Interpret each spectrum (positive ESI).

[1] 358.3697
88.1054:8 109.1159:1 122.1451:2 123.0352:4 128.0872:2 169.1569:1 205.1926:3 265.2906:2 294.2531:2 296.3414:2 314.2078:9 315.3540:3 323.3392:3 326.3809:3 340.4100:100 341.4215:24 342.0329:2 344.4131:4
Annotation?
The ion is C22H48NO2+. Some main peaks are unassigned, so the spectrum may be mixed. Elutes at 999 s.

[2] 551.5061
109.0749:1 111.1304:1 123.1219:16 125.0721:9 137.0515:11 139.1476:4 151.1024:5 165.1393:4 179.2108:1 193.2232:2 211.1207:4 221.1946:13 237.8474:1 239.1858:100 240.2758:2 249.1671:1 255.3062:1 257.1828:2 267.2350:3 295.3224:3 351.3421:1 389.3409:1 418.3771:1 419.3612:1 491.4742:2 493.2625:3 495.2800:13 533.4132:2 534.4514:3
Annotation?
Ion formula probably C35H67O4+. A better scan would help confirm this. Some main peaks are unassigned, so the spectrum may be mixed. Elutes at 1005 s.

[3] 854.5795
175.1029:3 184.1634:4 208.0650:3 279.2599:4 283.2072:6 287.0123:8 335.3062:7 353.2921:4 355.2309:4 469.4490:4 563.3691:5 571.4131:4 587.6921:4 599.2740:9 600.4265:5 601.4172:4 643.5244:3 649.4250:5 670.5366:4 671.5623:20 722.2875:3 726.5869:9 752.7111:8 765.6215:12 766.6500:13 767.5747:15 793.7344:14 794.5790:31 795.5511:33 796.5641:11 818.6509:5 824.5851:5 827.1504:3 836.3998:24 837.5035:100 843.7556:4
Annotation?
Ion formula probably C43H85NO13P+. A better scan would help confirm this. Elutes at 1012 s.

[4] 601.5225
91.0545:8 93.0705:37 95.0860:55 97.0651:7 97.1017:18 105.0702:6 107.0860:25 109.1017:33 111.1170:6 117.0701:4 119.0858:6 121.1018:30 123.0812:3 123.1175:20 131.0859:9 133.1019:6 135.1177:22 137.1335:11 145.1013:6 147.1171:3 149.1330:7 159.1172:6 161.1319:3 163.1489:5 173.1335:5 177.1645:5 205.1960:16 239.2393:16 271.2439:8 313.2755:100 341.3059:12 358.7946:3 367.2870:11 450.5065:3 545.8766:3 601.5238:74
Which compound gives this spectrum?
Ion formula probably C39H69O4+. Elutes at 996 s.
Peak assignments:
- 91.0545 = C7H7+
- 93.0705 = C7H9+
- 95.0860 = C7H11+
- 97.0651 = C6H9O+
- 97.1017 = C7H13+
- 105.0702 = C8H9+
- 107.0860 = C8H11+
- 109.1017 = C8H13+
- 111.1170 = C8H15+
- 119.0858 = C9H11+
- 121.1018 = C9H13+
- 123.1175 = C9H15+
- 131.0859 = C10H11+
- 133.1019 = C10H13+
- 135.1177 = C10H15+
- 137.1335 = C10H17+
- 145.1013 = C11H13+
- 149.1330 = C11H17+
- 159.1172 = C12H15+
- 163.1489 = C12H19+
- 173.1335 = C13H17+
- 177.1645 = C13H21+
- 205.1960 = C15H25+
- 271.2439 = C20H31+
- 313.2755 = C19H37O3+
- 341.3059 = C21H41O3+
- 367.2870 = C22H39O4+
- 601.5238 = C39H69O4+ precursor

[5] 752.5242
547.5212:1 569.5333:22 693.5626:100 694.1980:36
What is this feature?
The ion is C40H76NNaO8P+. A better scan would help confirm this. Some main peaks are unassigned, so the spectrum may be mixed. Elutes at 1007 s.

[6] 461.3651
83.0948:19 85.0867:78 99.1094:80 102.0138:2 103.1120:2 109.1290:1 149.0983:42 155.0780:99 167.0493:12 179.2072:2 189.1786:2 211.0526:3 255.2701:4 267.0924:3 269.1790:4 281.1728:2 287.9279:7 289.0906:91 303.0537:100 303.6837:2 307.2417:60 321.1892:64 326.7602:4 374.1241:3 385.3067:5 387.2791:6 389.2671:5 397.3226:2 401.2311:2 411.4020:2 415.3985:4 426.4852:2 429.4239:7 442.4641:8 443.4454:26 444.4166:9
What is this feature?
Ion formula probably C29H49O4+. A better scan would help confirm this. Some main peaks are unassigned, so the spectrum may be mixed. Elutes at 991 s.

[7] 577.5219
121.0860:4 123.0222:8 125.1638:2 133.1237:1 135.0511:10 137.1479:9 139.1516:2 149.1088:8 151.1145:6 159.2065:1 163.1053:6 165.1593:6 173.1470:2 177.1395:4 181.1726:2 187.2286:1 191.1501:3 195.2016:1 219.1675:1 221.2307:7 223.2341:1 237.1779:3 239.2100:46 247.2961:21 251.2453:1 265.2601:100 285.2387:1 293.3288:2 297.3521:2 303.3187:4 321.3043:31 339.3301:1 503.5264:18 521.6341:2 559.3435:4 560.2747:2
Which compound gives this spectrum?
Ion formula probably C37H69O4+. A better scan would help confirm this. Some main peaks are unassigned, so the spectrum may be mixed. Elutes at 1005 s.

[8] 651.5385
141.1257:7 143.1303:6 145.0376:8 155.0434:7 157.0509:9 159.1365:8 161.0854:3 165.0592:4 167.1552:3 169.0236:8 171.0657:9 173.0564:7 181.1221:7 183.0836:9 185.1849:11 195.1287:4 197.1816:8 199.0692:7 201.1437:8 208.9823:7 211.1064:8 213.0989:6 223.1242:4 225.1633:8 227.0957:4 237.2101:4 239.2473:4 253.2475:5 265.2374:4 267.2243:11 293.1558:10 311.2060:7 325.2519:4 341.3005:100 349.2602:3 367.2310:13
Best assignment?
The ion is C43H71O4+. A better scan would help confirm this. Some main peaks are unassigned, so the spectrum may be mixed. Elutes at 1010 s.

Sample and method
Sample origin: Homo sapiens
Acquired on: LTQ Orbitrap Velos
Time: 48 h
Strain: HEK293T
Treatment: viral protein NSP6 plasmid
Material: cells
Study: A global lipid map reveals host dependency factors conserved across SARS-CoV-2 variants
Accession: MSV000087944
